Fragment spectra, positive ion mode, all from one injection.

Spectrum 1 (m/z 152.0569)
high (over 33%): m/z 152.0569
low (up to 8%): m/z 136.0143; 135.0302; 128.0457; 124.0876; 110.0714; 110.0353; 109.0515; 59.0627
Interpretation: Ion formula C5H6N5O+; adduct and structure open. This scan alone may not settle the call. Retention time: 434 s. Energy setting: 35.
Assigned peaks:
- 109.0515 C4H5N4+ (HNCO lost)
- 110.0353 C4H4N3O+ (CH2N2 lost)
- 135.0302 C5H3N4O+ (NH3 lost)
- 152.0569 C5H6N5O+ precursor

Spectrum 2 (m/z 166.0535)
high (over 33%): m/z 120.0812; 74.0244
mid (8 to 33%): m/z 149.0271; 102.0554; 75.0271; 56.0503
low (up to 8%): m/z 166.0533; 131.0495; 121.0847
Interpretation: Ion formula C5H12NO3S+; adduct and structure open. This scan alone may not settle the call. Much of the strong signal is not assigned to this ion. Retention time: 434 s. Energy setting: 35.

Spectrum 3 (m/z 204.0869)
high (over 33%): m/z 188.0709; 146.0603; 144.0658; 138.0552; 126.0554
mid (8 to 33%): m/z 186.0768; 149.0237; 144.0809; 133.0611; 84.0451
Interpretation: Tentative composition C8H14NO5+. Much of the strong signal is not assigned to this ion. Retention time: 435 s. Energy setting: 35.

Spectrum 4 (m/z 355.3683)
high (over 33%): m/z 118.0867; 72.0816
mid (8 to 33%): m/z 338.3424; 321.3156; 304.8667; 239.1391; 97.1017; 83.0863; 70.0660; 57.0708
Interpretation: Likely formula C22H46N2O ([M+H]+, ion C22H47N2O+). Retention time: 436 s. Energy setting: 35.
Assigned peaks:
- 57.0708 C4H9+
- 70.0660 C4H8N+
- 72.0816 C4H10N+
- 83.0863 C6H11+
- 97.1017 C7H13+
- 338.3424 C22H44NO+ (NH3 lost)

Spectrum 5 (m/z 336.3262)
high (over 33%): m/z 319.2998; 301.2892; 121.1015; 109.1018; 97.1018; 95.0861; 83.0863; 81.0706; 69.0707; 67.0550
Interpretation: Tentatively the lipid FA 22:2 amide (C22H41NO, [M+H]+). Retention time: 436 s. Energy setting: 35.
Assigned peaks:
- 67.0550 C5H7+
- 69.0707 C5H9+
- 81.0706 C6H9+
- 83.0863 C6H11+
- 95.0861 C7H11+
- 97.1018 C7H13+
- 109.1018 C8H13+
- 121.1015 C9H13+
- 301.2892 C22H37+ (H2O + NH3 lost)
- 319.2998 C22H39O+ (NH3 lost)

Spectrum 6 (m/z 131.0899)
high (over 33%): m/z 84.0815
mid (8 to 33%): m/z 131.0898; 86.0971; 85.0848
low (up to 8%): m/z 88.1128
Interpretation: Likely formula C6H11NO2 ([M+H]+, ion C6H12NO2+). Likely class: Carboxylic acids and derivatives. The selected precursor is its M+1 isotope peak. The spectrum may be mixed. Retention time: 436 s. Energy setting: 35.

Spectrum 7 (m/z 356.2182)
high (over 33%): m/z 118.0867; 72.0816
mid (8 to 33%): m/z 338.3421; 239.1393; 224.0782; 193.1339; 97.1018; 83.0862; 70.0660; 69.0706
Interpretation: Tentative composition C17H30N3O5+. This spectrum alone may not be enough to confirm it. Retention time: 436 s. Energy setting: 35.
Assigned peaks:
- 69.0706 C5H9+
- 70.0660 C4H8N+
- 72.0816 C4H10N+
- 83.0862 C6H11+
- 97.1018 C7H13+
- 118.0867 C5H12NO2+
- 193.1339 C11H17N2O+
- 239.1393 C12H19N2O3+

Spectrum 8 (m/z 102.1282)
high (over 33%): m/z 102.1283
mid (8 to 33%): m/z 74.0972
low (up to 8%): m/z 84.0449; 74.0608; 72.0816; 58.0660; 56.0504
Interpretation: [M+H]+ of C6H15N; best candidate, uncertain: Triethylamine, CCN(CC)CC. Likely class: Organonitrogen compounds. Retention time: 436 s. Energy setting: 35.
Assigned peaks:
- 58.0660 C3H8N+ (C3H8 lost)
- 72.0816 C4H10N+ (C2H6 lost)
- 74.0972 C4H12N+ (C2H4 lost)
- 102.1283 C6H16N+ precursor
Chance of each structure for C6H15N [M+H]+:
- Triethylamine, CCN(CC)CC, p=55%
- none of these, p=45%

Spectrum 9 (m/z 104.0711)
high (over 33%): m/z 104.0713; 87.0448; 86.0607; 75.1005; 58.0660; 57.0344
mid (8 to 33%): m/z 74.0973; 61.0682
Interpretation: [M+H]+ of C4H9NO2; best candidate, uncertain: 3-aminoisobutanoic acid, CC(CN)C(=O)O. Likely class: Carboxylic acids and derivatives. Retention time: 437 s. Energy setting: 35.
Assigned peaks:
- 57.0344 C3H5O+ (CH5NO lost)
- 58.0660 C3H8N+ (CH2O2 lost)
- 86.0607 C4H8NO+ (H2O lost)
- 87.0448 C4H7O2+ (NH3 lost)
- 104.0713 C4H10NO2+ precursor
Chance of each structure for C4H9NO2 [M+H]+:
- 3-aminoisobutanoic acid, CC(CN)C(=O)O, p=68%
- none of these, p=32%

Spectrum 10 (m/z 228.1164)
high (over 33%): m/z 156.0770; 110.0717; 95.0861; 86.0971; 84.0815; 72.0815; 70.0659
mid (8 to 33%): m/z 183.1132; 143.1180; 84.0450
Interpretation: Small ions: 143.1180 C7H15N2O+, 110.0717 C5H8N3+, 95.0861 C7H11+, 86.0971 C5H12N+, 84.0815 C5H10N+, 84.0450 C4H6NO+, 72.0815 C4H10N+, 70.0659 C4H8N+. The spectrum may be mixed. Retention time: 437 s. Energy setting: 35.

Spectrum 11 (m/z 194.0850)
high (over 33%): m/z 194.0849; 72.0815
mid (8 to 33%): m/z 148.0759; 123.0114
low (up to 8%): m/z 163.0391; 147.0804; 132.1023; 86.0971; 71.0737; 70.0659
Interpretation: Likely formula C7H17NO4S ([M+H-H2O]+, ion C7H16NO3S+). This scan alone may not settle the call. Retention time: 438 s. Energy setting: 35.
Assigned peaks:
- 70.0659 C4H8N+
- 72.0815 C4H10N+
- 86.0971 C5H12N+
- 123.0114 C3H7O3S+ (C4H9N lost)
- 132.1023 C6H14NO2+ (CH2OS lost)
- 194.0849 C7H16NO3S+ precursor
Chance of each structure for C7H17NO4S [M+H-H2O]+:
- 3-[2-hydroxypropyl(methyl)amino]propane-1-sulfonic acid, CC(O)CN(C)CCCS(=O)(=O)O, p=32%
- none of these, p=68%

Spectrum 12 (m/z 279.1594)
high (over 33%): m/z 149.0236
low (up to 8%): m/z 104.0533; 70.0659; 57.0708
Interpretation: Likely formula C16H22O4 ([M+H]+, ion C16H23O4+). Likely class: Benzene and substituted derivatives. This scan alone may not settle the call. Retention time: 439 s. Energy setting: 35.
Assigned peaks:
- 57.0708 C4H9+
- 149.0236 C8H5O3+
Chance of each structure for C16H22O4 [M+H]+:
- Dibutyl phthalate, CCCCOC(=O)c1ccccc1C(=O)OCCCC, p=30%
- Diisobutyl phthalate, CC(C)COC(=O)c1ccccc1C(=O)OCC(C)C, p=9%
- MEHP, CCCCC(CC)COC(=O)c1ccccc1C(=O)O, p=4%
- Octyl hydrogen phthalate, CCCCCCCCOC(=O)c1ccccc1C(=O)O, p=4%
- none of these, p=53%

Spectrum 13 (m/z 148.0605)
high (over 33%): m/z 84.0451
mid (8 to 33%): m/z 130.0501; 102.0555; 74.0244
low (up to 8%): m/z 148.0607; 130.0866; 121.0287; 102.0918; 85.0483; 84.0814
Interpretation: Likely glutamic acid, NC(CCC(=O)O)C(=O)O (C5H9NO4, [M+H]+). Likely class: Carboxylic acids and derivatives. Retention time: 440 s. Energy setting: 35.
Assigned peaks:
- 74.0244 C2H4NO2+ (C3H6O2 lost)
- 84.0451 C4H6NO+ (CH2O2 + H2O lost)
- 102.0555 C4H8NO2+ (CH2O2 lost)
- 130.0501 C5H8NO3+ (H2O lost)
- 148.0607 C5H10NO4+ precursor
Chance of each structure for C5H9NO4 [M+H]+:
- glutamic acid, NC(CCC(=O)O)C(=O)O, p=73%
- none of these, p=27%

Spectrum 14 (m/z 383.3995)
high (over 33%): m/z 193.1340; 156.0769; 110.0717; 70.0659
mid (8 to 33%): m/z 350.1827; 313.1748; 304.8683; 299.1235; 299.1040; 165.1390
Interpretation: Ion formula C24H51N2O+; adduct and structure open. Another ion of the same compound would help confirm this. Retention time: 440 s. Energy setting: 35.

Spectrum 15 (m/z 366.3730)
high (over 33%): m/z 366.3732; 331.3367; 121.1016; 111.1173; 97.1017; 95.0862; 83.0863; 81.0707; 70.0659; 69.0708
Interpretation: Tentatively the lipid FA 24:1 amide (C24H47NO, [M+H]+). Retention time: 442 s. Energy setting: 35.
Assigned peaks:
- 69.0708 C5H9+
- 70.0659 C4H8N+
- 81.0707 C6H9+
- 83.0863 C6H11+
- 95.0862 C7H11+
- 97.1017 C7H13+
- 111.1173 C8H15+
- 121.1016 C9H13+
- 331.3367 C24H43+ (H2O + NH3 lost)
- 366.3732 C24H48NO+ precursor

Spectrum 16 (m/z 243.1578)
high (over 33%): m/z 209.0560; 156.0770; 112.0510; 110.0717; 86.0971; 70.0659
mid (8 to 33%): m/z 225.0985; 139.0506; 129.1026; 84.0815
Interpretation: Small ions: 156.0770 C6H10N3O2+, 112.0510 C4H6N3O+, 110.0717 C5H8N3+, 86.0971 C5H12N+, 84.0815 C5H10N+, 70.0659 C4H8N+. The spectrum may be mixed. Retention time: 442 s. Energy setting: 35.

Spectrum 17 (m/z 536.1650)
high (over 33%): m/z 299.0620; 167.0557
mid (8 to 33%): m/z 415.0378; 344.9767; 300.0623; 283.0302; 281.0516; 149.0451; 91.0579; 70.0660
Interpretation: Small ions: 149.0451 C5H9O5+, 70.0660 C4H8N+. Retention time: 442 s. Energy setting: 35.

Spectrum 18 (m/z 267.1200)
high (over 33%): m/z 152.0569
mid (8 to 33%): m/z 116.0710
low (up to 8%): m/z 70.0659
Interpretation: Likely formula C10H14N6O3 ([M+H]+, ion C10H15N6O3+). Retention time: 443 s. Energy setting: 35.
Assigned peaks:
- 116.0710 C5H10NO2+
- 152.0569 C5H6N5O+
Chance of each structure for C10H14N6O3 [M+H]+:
- Nc1nc2c(ncn2C2CC(N)C(CO)O2)c(=O)[nH]1, p=10%
- 2-amino-5-(2-amino-6-oxo-1H-purin-9-yl)pentanoic acid, Nc1nc2c(ncn2CCCC(N)C(=O)O)c(=O)[nH]1, p=9%
- none of these, p=81%

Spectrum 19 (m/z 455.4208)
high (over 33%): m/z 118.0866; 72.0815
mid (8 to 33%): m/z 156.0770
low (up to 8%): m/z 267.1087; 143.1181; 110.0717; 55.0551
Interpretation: Ranked ion formulas (unconfirmed): C27H55N2O3+ (score 0.84, explains 61%). If right, neutral C27H54N2O3, [M+H]+. Assuming C27H55N2O3+: peaks explained: 143.1181 C7H15N2O+, 118.0866 C5H12NO2+, 72.0815 C4H10N+. Retention time: 443 s. Energy setting: 35.

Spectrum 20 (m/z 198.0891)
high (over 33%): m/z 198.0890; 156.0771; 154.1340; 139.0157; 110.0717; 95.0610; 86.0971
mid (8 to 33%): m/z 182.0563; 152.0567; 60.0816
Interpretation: Ion formula C6H17NO4P+; adduct and structure open. Retention time: 443 s. Energy setting: 35.

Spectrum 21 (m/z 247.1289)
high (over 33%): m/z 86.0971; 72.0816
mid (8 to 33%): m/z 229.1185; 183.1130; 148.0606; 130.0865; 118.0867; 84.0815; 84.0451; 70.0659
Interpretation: Likely formula C10H18N2O5 ([M+H]+, ion C10H19N2O5+). Likely class: Carboxylic acids and derivatives. Retention time: 443 s. Energy setting: 35.
Assigned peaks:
- 70.0659 C4H8N+
- 72.0816 C4H10N+
- 84.0451 C4H6NO+
- 84.0815 C5H10N+
- 86.0971 C5H12N+
- 118.0867 C5H12NO2+
- 130.0865 C6H12NO2+
- 148.0606 C5H10NO4+ (C5H9NO lost)
- 183.1130 C9H15N2O2+ (CH2O2 + H2O lost)
- 229.1185 C10H17N2O4+ (H2O lost)
Chance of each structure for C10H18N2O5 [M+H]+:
- Ile-Asp, CCC(C)C(N)C(=O)NC(CC(=O)O)C(=O)O, p=13%
- Leu-Asp, CC(C)CC(N)C(=O)NC(CC(=O)O)C(=O)O, p=11%
- Asp-Ile, CCC(C)C(NC(=O)C(N)CC(=O)O)C(=O)O, p=7%
- none of these, p=69%

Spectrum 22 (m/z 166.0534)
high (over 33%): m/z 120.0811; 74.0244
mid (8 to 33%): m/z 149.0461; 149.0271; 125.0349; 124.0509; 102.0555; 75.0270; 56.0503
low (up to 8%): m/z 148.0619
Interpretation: [M+H]+ of C5H11NO3S; best candidate, uncertain: Methionine sulfoxide, C[S+]([O-])CCC(N)C(=O)O. Retention time: 446 s. Energy setting: 35.
Assigned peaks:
- 56.0503 C3H6N+
- 74.0244 C2H4NO2+ (C3H8OS lost)
- 102.0555 C4H8NO2+ (CH4OS lost)
- 149.0271 C5H9O3S+ (NH3 lost)
Chance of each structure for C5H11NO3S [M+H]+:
- Methionine sulfoxide, C[S+]([O-])CCC(N)C(=O)O, p=51%
- none of these, p=49%

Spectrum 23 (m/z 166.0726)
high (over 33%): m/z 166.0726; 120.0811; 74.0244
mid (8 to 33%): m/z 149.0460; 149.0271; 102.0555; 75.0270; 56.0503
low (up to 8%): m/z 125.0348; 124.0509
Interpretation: Tentative composition C6H8N5O+. Much of the strong signal is not assigned to this ion. The spectrum may be mixed. Retention time: 446 s. Energy setting: 35.

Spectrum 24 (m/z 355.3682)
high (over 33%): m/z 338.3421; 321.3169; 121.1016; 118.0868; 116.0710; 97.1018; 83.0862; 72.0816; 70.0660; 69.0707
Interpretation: Likely formula C22H46N2O ([M+H]+, ion C22H47N2O+). Retention time: 447 s. Energy setting: 35.
Assigned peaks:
- 69.0707 C5H9+
- 70.0660 C4H8N+
- 72.0816 C4H10N+
- 83.0862 C6H11+
- 97.1018 C7H13+
- 121.1016 C9H13+
- 338.3421 C22H44NO+ (NH3 lost)

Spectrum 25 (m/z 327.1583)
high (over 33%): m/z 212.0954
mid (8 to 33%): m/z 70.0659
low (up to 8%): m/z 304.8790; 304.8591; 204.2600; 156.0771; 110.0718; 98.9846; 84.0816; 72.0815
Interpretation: Small ions: 70.0659 C4H8N+. Ranked ion formulas (unconfirmed): C14H24N4O3P+ (score 0.16, explains 76%). Retention time: 447 s. Energy setting: 35.

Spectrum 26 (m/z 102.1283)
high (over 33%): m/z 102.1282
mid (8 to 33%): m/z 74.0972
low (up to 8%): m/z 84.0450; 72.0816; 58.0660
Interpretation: [M+H]+ of C6H15N; best candidate, uncertain: Triethylamine, CCN(CC)CC. Likely class: Organonitrogen compounds. Retention time: 447 s. Energy setting: 35.
Assigned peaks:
- 58.0660 C3H8N+ (C3H8 lost)
- 72.0816 C4H10N+ (C2H6 lost)
- 74.0972 C4H12N+ (C2H4 lost)
- 102.1282 C6H16N+ precursor
Chance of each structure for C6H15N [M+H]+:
- Triethylamine, CCN(CC)CC, p=55%
- none of these, p=45%

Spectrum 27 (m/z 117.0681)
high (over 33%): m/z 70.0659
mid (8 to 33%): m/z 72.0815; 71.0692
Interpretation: Small ions: 70.0659 C4H8N+. The spectrum may be mixed. Retention time: 448 s. Energy setting: 35.

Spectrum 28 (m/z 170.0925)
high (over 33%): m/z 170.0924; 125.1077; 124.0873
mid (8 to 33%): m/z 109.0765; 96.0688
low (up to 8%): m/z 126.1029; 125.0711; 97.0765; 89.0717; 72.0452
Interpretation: Likely 1-Methyl-L-histidine, Cn1cnc(CC(N)C(=O)O)c1 (C7H11N3O2, [M+H]+). Likely class: Carboxylic acids and derivatives. Retention time: 449 s. Energy setting: 35.
Assigned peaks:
- 72.0452 C3H6NO+ (C4H6N2O lost)
- 89.0717 C3H9N2O+ (C4H3NO lost)
- 97.0765 C5H9N2+ from *Cc1cn(C)cn1
- 109.0765 C6H9N2+ (CH3NO2 lost)
- 124.0873 C6H10N3+ (CH2O2 lost)
- 126.1029 C6H12N3+ (CO2 lost)
- 170.0924 C7H12N3O2+ precursor
Chance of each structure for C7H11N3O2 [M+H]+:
- 1-Methyl-L-histidine, Cn1cnc(CC(N)C(=O)O)c1, p=72%
- 3-methylhistidine, Cn1cncc1CC(N)C(=O)O, p=4%
- none of these, p=24%

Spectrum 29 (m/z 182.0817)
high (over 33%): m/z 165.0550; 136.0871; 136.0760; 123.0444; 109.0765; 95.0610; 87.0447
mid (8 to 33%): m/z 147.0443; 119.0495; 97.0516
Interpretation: Ion formula C9H12NO3+; adduct and structure open. The spectrum may be mixed. Retention time: 449 s. Energy setting: 35.
Assigned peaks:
- 87.0447 C4H7O2+ (C5H5NO lost)
- 119.0495 C8H7O+ (CH5NO2 lost)
- 123.0444 C7H7O2+ (C2H5NO lost)
- 136.0760 C8H10NO+ (CH2O2 lost)
- 147.0443 C9H7O2+ (H2O + NH3 lost)
- 165.0550 C9H9O3+ (NH3 lost)

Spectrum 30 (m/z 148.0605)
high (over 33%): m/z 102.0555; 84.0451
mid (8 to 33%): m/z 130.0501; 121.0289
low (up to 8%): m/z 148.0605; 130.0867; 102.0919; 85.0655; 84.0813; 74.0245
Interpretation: Likely glutamic acid, NC(CCC(=O)O)C(=O)O (C5H9NO4, [M+H]+). Likely class: Carboxylic acids and derivatives. Retention time: 450 s. Energy setting: 35.
Assigned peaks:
- 74.0245 C2H4NO2+ (C3H6O2 lost)
- 84.0451 C4H6NO+ (CH2O2 + H2O lost)
- 102.0555 C4H8NO2+ (CH2O2 lost)
- 130.0501 C5H8NO3+ (H2O lost)
- 148.0605 C5H10NO4+ precursor
Chance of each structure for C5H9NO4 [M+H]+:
- glutamic acid, NC(CCC(=O)O)C(=O)O, p=74%
- none of these, p=26%

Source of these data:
Source: Bacteroides thetaiotaomicron
Instrument: Thermo Q-Exactive HF
Time: 24 h
Treatment: 13C-labelled inulin tracer
Material: microbial cells
Method: HILIC-HRMS
Strain: ATCC 29148
Sample: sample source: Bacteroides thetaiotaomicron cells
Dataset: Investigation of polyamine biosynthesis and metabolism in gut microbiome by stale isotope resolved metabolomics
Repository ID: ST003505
